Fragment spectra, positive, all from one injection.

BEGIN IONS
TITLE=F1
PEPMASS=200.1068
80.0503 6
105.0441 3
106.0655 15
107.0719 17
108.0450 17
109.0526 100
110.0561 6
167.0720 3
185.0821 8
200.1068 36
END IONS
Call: [M+H]+ of C13H13NO; a weak lead is 3-(4-methylanilino)phenol, Cc1ccc(Nc2cccc(O)c2)cc1 or something close to it. Likely class: Benzene and substituted derivatives. Estimated probability 0.51. Retention time: 5.6 min.
Peaks:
  80.0503 C5H6N+
  106.0655 C7H8N+
  107.0719 C7H9N+•
  108.0450 C6H6NO+
  109.0526 C6H7NO+•
  200.1068 precursor

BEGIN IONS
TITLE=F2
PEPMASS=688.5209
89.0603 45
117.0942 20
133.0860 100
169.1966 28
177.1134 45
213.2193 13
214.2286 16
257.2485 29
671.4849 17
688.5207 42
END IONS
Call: C34H74NO12+; most likely C34H70O12 as [M+NH4]+. No structure assigned. Likely class: Organooxygen compounds. Estimated probability 0.84. Retention time: 7.8 min.
Ranked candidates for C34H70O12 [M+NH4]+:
  48% CCCCCCCCCCCCOCCOCCOCCOCCOCCOCCOCCOCCOCCOCCOCCO
  52% something else
Peaks:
  89.0603 C4H9O2+
  133.0860 C6H13O3+
  688.5207 precursor

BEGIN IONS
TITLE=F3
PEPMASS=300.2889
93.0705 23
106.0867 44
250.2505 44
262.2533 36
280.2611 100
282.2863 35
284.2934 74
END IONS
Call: C18H38NO2+; most likely C18H37NO2 as [M+H]+. No structure assigned. Retention time: 6.4 min.

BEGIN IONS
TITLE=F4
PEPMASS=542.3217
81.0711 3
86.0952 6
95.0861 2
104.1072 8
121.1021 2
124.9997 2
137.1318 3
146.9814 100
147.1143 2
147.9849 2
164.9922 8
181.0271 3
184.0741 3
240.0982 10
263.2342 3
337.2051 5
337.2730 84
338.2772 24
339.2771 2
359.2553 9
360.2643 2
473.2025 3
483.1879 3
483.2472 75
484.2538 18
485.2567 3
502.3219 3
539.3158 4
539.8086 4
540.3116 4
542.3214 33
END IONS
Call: C26H50NNaO7P+; most likely C26H50NO7P as [M+Na]+. No structure assigned. Likely class: Glycerophospholipids. Estimated probability 1.00. Retention time: 6.7 min.
Peaks:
  104.1072 C5H14NO+
  146.9814 C2H5NaO4P+
  164.9922 C2H7NaO5P+
  337.2730 C21H37O3+
  359.2553 C21H36NaO3+
  483.2472 C23H41NaO7P+
  542.3214 precursor

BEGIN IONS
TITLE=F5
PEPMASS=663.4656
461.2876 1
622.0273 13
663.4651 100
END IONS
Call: Tentative composition C33H68NaO11+. Another ion of the same compound would help confirm this. Retention time: 8.1 min.

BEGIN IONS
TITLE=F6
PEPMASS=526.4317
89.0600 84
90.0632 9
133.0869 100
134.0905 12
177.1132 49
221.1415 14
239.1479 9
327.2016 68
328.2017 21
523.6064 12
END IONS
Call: The ion is C27H60NO8+. This scan alone may not settle the call. Retention time: 8.1 min.

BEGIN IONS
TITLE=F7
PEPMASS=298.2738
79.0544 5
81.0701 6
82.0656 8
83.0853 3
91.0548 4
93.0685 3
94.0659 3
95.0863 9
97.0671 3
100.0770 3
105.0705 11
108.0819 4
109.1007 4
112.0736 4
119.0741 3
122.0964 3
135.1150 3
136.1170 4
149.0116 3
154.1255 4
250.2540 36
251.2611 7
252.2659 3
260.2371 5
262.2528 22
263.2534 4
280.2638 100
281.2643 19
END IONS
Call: Tentatively the lipid SPB 18:2;O2 (C18H35NO2, [M+H]+). Estimated probability 0.60. Retention time: 6.3 min.
Peaks:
  79.0544 C6H7+
  81.0701 C6H9+
  82.0656 C5H8N+
  95.0863 C7H11+
  105.0705 C8H9+
  109.1007 C8H13+
  262.2528 C18H32N+
  280.2638 C18H34NO+

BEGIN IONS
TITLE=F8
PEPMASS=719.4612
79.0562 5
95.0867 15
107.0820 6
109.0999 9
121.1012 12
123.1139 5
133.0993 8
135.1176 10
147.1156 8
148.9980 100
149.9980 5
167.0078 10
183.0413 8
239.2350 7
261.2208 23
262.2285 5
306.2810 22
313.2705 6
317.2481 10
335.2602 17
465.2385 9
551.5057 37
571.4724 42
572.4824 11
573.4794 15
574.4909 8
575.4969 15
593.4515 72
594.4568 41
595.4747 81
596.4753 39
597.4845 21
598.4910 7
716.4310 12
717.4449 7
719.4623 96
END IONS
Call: C39H69NaO8P+; most likely C39H69O8P as [M+Na]+. No structure assigned. Estimated probability 0.75. Retention time: 9.0 min.
Ranked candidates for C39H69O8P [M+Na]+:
  23% CCC=CCC=CCC=CCCCCCCCC(=O)OC(COC(=O)CCCCCCCC=CCCCCCC)COP(=O)(O)OCC
  12% CCC=CCC=CCC=CCC=CCCC(=O)OC(COC(=O)CCCCCCCCCCCCCCCCC)COP(=O)(O)OCC
  8% CCC=CCC=CCC=CCC=CCCCCCCCCC(=O)OC(COC(=O)CCCCCCCCCCC)COP(=O)(O)OCC
  57% something else
Peaks:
  121.1012 C9H13+
  135.1176 C10H15+
  148.9980 C2H7NaO4P+
  167.0078 C2H9NaO5P+
  261.2208 C18H29O+
  317.2481 C21H33O2+
  571.4724 C37H63O4+
  597.4845 C37H66NaO4+
  719.4623 precursor

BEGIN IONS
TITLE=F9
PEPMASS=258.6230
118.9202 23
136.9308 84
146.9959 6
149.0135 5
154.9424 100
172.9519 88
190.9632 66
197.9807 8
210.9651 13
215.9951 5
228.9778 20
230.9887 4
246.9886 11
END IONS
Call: Reads as inorganic or metal-containing ion. Estimated probability 0.80. Retention time: 6.7 min.

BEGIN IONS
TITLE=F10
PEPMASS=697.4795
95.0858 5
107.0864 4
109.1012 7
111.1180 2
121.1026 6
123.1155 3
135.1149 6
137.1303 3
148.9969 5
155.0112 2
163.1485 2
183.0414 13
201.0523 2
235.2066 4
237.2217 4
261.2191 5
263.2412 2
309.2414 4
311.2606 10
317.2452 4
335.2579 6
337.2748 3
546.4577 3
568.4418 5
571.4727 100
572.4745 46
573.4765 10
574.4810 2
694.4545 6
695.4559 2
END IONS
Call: [M+H]+ of C39H69O8P; a weak lead is CCC=CCC=CCC=CCCCCCCCC(=O)OC(COC(=O)CCCCCCCC=CCCCCCC)COP(=O)(O)OCC or something close to it. Likely class: Glycerophospholipids. Estimated probability 0.53. Retention time: 9.0 min.
Ranked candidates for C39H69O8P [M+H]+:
  21% CCC=CCC=CCC=CCCCCCCCC(=O)OC(COC(=O)CCCCCCCC=CCCCCCC)COP(=O)(O)OCC
  5% CCC=CCC=CCC=CCCCCCCCC(=O)OCC(COP(=O)(O)OCC)OC(=O)CCCCCCCC=CCCCCCC (in silico)
  74% something else
Peaks:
  95.0858 C7H11+
  107.0864 C8H11+
  109.1012 C8H13+
  183.0414 C5H12O5P+
  237.2217 C16H29O+
  335.2579 C21H35O3+
  571.4727 C37H63O4+

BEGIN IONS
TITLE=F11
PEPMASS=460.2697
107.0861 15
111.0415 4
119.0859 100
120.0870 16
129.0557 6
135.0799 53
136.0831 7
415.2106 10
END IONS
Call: Tentative composition C26H38NO6+. This scan alone may not settle the call. Estimated probability 0.70. Retention time: 6.3 min.
Peaks:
  107.0861 C8H11+
  119.0859 C9H11+
  135.0799 C9H11O+
  415.2106 C24H31O6+

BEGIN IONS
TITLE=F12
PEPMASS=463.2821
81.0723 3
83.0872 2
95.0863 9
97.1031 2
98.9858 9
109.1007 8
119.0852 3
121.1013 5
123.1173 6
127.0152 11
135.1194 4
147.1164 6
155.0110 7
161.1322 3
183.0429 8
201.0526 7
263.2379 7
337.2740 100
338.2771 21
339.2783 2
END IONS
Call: [M+H]+ of C23H43O7P; a weak lead is CCCCCC=CCC=CCCCCCCCC(=O)OCC(O)COP(=O)(O)OCC or something close to it. Likely class: Glycerophospholipids. Estimated probability 0.53. Retention time: 7.5 min.
Ranked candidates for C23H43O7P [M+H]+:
  41% CCCCCC=CCC=CCCCCCCCC(=O)OCC(O)COP(=O)(O)OCC
  5% CCCCCC=CCC=CCCCCCCCC(=O)OC(CO)COP(=O)(O)OCC (in silico)
  54% something else
Peaks:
  95.0863 C7H11+
  109.1007 C8H13+
  121.1013 C9H13+
  123.1173 C9H15+
  127.0152 C2H8O4P+
  147.1164 C11H15+
  155.0110 C3H8O5P+
  183.0429 C12H7O2+
  201.0526 C5H14O6P+
  337.2740 C21H37O3+

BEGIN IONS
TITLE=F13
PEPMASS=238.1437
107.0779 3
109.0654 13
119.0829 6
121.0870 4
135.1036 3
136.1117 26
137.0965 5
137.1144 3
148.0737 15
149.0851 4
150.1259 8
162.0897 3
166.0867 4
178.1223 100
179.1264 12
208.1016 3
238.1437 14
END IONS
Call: C13H20NO3+; most likely C13H19NO3 as [M+H]+. No structure assigned. Estimated probability 0.89. Retention time: 5.4 min.
Peaks:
  109.0654 C7H9O+
  136.1117 C9H14N+
  137.0965 C9H13O+
  166.0867 C9H12NO2+
  178.1223 C11H16NO+
  238.1437 precursor

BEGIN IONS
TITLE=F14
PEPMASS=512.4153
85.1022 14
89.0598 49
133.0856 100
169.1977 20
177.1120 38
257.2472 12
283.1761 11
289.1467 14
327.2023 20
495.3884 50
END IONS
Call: [M+NH4]+ of C26H54O8; a weak lead is Dodecylheptaglycol, CCCCCCCCCCCCOCCOCCOCCOCCOCCOCCOCCO or something close to it. Likely class: Organooxygen compounds. Estimated probability 0.68. Retention time: 7.9 min.
Ranked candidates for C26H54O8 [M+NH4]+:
  68% Dodecylheptaglycol, CCCCCCCCCCCCOCCOCCOCCOCCOCCOCCOCCO
  32% something else
Peaks:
  89.0598 C4H9O2+
  133.0856 C6H13O3+
  177.1120 C8H17O4+
  257.2472 C16H33O2+
  283.1761 C12H27O7+
  327.2023 C14H31O8+
  495.3884 C26H55O8+

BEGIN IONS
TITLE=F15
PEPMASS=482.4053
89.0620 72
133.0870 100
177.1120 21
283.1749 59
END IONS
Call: The ion is C25H56NO7+. This scan alone may not settle the call. Retention time: 8.2 min.

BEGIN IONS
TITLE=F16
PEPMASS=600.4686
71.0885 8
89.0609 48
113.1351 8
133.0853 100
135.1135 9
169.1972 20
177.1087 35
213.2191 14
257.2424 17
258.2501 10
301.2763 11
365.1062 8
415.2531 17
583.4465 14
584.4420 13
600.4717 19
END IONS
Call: The ion is C30H66NO10+. This scan alone may not settle the call. Retention time: 7.8 min.

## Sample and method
Source given for the study: food metagenome
MS platform: maXis
This injection: extract: ethanol-water; material: food; method: C18 reverse phase, positive ESI, maXis Impact HD
Data set: GFOP - Food - Plate1-26;28
Repository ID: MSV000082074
